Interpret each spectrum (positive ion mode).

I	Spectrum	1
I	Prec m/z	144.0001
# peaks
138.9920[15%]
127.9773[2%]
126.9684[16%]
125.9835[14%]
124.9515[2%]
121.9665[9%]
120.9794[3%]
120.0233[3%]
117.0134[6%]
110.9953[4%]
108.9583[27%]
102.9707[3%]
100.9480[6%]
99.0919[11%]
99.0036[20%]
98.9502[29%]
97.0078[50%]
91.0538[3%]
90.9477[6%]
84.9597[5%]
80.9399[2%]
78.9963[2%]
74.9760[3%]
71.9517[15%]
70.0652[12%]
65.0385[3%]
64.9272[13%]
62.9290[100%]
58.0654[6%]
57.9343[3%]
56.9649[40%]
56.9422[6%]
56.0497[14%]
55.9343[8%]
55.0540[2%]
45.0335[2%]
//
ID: Reads as inorganic or metal-containing ion. Elutes at 4.6 min.

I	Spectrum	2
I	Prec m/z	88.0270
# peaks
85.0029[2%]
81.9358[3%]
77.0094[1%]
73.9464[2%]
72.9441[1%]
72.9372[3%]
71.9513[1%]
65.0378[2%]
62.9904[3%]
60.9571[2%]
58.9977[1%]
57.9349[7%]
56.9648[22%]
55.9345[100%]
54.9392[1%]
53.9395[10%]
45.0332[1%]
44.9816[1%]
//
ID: Reads as inorganic or metal-containing ion. Elutes at 5.5 min.

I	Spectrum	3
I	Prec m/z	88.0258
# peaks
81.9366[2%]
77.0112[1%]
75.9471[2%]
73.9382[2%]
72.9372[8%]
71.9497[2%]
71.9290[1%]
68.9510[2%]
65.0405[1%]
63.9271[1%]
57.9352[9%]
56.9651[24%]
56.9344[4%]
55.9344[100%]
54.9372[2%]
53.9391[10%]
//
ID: Reads as inorganic or metal-containing ion. Elutes at 4.6 min.

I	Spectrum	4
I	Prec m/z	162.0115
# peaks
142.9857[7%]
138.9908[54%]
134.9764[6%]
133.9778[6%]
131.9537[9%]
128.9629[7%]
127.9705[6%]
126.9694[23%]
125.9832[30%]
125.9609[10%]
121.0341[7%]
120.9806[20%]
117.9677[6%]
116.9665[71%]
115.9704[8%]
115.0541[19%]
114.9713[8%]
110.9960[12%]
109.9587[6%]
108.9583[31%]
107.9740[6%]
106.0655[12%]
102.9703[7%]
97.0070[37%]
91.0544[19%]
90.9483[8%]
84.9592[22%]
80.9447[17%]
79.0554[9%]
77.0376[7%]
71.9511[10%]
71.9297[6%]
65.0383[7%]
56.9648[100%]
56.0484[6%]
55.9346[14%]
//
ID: Reads as inorganic or metal-containing ion. Elutes at 4.8 min.

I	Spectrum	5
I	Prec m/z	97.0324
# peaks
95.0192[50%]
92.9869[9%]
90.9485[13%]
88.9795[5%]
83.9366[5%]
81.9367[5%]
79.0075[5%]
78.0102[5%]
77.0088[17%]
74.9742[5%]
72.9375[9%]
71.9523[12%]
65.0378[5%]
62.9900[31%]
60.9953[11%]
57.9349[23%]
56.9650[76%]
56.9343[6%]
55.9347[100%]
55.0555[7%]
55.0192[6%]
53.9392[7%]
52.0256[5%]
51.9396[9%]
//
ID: Ion formula probably C2H9O2S+. This ion alone may not settle the call. Much of the strong signal is not assigned to this ion. Elutes at 5.2 min.

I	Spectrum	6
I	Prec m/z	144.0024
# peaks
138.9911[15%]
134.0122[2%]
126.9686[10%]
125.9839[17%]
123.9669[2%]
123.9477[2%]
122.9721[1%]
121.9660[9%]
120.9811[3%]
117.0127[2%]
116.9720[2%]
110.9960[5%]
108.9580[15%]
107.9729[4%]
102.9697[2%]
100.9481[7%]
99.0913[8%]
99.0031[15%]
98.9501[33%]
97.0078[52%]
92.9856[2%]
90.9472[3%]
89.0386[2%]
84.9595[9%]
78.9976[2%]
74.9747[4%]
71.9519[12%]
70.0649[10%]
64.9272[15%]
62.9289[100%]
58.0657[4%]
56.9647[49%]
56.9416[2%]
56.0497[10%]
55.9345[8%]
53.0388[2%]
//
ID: Reads as inorganic or metal-containing ion. Elutes at 5.4 min.

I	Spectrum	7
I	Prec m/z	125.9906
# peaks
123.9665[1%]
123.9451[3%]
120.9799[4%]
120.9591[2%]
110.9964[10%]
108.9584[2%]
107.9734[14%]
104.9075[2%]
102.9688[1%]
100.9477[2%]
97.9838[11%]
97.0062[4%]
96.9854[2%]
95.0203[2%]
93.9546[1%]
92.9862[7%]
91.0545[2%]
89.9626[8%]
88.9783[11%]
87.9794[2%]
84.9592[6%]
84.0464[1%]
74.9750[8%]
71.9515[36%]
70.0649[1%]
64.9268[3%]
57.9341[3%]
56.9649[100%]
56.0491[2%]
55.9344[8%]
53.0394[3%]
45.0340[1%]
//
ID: Reads as inorganic or metal-containing ion. Elutes at 4.5 min.

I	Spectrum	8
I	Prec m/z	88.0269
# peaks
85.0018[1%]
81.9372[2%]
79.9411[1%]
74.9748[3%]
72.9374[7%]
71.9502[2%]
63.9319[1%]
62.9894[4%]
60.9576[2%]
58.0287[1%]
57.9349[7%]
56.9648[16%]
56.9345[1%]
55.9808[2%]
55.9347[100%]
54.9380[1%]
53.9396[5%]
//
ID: Reads as inorganic or metal-containing ion. Elutes at 5.1 min.

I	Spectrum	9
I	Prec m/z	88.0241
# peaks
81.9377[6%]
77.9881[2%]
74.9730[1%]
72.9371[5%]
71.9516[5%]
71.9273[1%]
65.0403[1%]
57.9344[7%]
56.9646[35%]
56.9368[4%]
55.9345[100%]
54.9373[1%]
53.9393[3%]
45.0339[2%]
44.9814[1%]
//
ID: Reads as inorganic or metal-containing ion. Elutes at 5.0 min.

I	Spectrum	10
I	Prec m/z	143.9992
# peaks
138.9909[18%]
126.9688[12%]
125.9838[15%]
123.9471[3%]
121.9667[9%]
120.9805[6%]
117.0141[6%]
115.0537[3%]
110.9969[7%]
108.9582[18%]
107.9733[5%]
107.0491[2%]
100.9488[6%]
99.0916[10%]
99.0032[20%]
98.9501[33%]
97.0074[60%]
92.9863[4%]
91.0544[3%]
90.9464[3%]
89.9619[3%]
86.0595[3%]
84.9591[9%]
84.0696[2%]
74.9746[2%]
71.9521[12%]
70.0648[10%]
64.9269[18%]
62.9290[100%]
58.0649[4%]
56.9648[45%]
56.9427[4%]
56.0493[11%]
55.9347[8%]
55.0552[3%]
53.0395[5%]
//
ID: Reads as inorganic or metal-containing ion. Elutes at 5.1 min.

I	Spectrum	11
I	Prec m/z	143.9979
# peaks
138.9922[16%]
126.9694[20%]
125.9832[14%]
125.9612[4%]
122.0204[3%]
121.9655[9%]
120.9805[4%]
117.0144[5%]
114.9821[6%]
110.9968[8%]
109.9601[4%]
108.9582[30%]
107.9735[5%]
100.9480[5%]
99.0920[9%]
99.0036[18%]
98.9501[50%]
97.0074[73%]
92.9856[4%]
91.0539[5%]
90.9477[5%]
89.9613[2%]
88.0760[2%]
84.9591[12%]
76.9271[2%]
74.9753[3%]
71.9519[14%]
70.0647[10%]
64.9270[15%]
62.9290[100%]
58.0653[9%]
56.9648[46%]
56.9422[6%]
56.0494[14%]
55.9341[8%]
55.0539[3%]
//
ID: Reads as inorganic or metal-containing ion. Elutes at 4.5 min.

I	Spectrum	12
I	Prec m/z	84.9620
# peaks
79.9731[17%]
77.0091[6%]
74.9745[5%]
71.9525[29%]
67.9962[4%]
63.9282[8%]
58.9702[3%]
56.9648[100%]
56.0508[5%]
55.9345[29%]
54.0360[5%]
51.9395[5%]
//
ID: Reads as inorganic or metal-containing ion. Elutes at 5.3 min.

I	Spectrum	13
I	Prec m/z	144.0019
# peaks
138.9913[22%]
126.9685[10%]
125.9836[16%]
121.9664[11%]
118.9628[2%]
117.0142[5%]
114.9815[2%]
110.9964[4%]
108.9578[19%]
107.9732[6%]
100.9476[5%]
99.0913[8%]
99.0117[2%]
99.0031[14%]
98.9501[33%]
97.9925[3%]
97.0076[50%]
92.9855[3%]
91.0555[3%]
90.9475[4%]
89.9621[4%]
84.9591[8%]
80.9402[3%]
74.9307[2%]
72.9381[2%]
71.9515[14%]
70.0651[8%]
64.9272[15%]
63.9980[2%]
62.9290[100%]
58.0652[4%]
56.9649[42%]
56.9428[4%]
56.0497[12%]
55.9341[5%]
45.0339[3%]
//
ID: Reads as inorganic or metal-containing ion. Elutes at 5.0 min.

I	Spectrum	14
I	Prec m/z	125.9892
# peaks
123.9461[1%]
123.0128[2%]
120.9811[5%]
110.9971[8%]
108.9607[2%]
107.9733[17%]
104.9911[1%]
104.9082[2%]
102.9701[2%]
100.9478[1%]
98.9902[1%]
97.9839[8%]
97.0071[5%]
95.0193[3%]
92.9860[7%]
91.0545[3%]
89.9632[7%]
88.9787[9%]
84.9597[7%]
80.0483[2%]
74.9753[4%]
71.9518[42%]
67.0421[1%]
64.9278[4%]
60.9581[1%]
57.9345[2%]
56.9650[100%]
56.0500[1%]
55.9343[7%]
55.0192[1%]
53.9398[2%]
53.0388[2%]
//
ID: Reads as inorganic or metal-containing ion. Elutes at 4.9 min.

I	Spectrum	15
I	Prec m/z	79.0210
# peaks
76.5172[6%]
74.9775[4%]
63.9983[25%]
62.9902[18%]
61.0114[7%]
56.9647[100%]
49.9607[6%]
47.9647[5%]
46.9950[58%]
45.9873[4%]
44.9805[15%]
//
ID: Likely formula C2H6OS ([M+H]+, ion C2H7OS+). Elutes at 5.2 min.
Peaks: 44.9805 CHS+ (loss of CH6O); 46.9950 CH3S+ (loss of CH4O); 61.0114 C2H5S+ (loss of H2O); 62.9902 CH3OS+ (loss of CH4)
Chance of each structure for C2H6OS [M+H]+: Dimethyl sulfoxide, C[S+](C)[O-]: 0.28; 2-Mercaptoethanol, OCCS: 0.20; something else: 0.52

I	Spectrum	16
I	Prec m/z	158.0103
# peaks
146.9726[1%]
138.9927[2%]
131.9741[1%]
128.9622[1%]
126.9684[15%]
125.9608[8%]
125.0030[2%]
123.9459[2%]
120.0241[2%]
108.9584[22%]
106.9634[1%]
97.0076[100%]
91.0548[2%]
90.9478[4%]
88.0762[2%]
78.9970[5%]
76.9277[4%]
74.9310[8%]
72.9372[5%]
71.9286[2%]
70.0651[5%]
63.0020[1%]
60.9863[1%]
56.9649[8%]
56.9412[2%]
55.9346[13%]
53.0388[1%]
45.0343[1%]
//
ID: Likely calcium adduct ion: CaC2H9NO3Na+. Elutes at 4.7 min.

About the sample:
Sample origin: Psiadia dentata
Method: MS/MS collision energy 40 eV, positive mode
Material: leaves
Dataset: LC-MS/MS analysis of Psiadia dentata from Reunion Island
Keywords: Psiadia, dentata, Reunion
